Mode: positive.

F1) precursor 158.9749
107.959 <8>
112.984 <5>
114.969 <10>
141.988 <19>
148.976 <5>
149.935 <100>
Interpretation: Likely inorganic or metal-containing ion. (p = 0.65). Elutes at 18.6 min.

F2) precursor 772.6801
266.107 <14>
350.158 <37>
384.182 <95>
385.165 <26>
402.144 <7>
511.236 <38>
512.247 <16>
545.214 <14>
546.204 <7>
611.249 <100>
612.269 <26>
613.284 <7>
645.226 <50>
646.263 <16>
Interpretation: Ion formula probably C49H90NO5+. Much of the strong signal is not assigned to this ion. Elutes at 12.0 min.

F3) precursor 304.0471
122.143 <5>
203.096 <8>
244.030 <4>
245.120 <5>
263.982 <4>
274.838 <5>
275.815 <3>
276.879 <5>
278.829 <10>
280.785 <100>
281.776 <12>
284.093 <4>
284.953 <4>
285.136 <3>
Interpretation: Likely inorganic or metal-containing ion. (p = 0.65). Elutes at 18.8 min.

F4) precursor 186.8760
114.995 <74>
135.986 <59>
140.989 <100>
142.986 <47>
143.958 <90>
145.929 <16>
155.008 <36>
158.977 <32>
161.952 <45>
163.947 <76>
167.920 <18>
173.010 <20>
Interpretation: Likely inorganic or metal-containing ion. (p = 0.65). Elutes at 18.6 min.

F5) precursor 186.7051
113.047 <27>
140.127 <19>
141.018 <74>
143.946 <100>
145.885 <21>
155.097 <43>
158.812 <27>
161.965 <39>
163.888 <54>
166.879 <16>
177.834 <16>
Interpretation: Likely inorganic or metal-containing ion. (p = 0.65). Elutes at 18.4 min.

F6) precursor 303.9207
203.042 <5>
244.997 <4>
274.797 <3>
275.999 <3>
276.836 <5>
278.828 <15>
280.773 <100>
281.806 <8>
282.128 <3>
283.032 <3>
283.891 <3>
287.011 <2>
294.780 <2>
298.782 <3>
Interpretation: Likely inorganic or metal-containing ion. (p = 0.65). Elutes at 18.7 min.

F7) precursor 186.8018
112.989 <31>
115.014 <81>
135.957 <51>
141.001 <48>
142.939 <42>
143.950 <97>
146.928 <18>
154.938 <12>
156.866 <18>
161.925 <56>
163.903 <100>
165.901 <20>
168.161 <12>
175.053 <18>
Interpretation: Likely inorganic or metal-containing ion. (p = 0.65). Elutes at 19.3 min.

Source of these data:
Species: Fungi
Instrument: amaZon X
Preparation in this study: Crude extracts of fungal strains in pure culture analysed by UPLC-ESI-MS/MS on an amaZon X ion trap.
Method: UPLC-ESI-MS/MS, amaZon X
Material: crude extract of pure fungal culture
Setting: root endosphere isolate
Study: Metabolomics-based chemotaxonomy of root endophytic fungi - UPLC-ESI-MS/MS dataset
